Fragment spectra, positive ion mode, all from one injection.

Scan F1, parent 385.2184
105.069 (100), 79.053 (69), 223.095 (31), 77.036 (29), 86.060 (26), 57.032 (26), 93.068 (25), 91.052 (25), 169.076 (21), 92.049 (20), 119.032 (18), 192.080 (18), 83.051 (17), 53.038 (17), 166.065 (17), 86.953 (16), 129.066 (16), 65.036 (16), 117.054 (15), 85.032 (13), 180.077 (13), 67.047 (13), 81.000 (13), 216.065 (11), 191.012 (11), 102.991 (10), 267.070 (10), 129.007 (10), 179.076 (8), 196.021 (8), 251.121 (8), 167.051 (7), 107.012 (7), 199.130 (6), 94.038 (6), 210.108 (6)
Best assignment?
Fragments with one fitting formula: 117.054 C5H9O3+, 86.060 C4H8NO+, 57.032 C3H5O+. tR 111 s.

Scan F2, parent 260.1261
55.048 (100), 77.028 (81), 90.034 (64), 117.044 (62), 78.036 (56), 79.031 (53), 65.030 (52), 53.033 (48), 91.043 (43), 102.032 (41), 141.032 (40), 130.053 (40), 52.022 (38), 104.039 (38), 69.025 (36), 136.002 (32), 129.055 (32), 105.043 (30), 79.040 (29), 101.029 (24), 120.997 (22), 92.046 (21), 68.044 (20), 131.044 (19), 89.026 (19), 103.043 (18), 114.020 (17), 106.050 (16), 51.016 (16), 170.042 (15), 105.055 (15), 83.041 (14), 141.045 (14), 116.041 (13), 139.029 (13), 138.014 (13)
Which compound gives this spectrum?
Fragments with one fitting formula: 114.020 C4H4NO3+, 106.050 C3H8NO3+, 90.034 C6H4N+. tR 99 s.

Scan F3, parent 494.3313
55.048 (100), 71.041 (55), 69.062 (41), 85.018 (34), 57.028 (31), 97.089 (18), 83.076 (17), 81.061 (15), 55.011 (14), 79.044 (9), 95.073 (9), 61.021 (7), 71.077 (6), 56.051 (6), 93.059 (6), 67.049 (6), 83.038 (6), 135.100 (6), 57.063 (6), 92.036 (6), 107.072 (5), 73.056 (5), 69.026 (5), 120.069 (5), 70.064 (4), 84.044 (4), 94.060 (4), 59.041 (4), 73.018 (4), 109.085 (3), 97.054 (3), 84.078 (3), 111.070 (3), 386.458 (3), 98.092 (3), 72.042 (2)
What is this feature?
Ion formula C24H48NO9+; adduct and structure open. This scan alone may not settle the call. Some main peaks are unassigned, so the spectrum may be mixed. tR 131 s.

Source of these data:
Organism or sample type: Antarctic bacteria
Acquired on: Agilent QTOF
Sample: medium: M2; treatment: sodium nitroprusside (SNP)
Dataset: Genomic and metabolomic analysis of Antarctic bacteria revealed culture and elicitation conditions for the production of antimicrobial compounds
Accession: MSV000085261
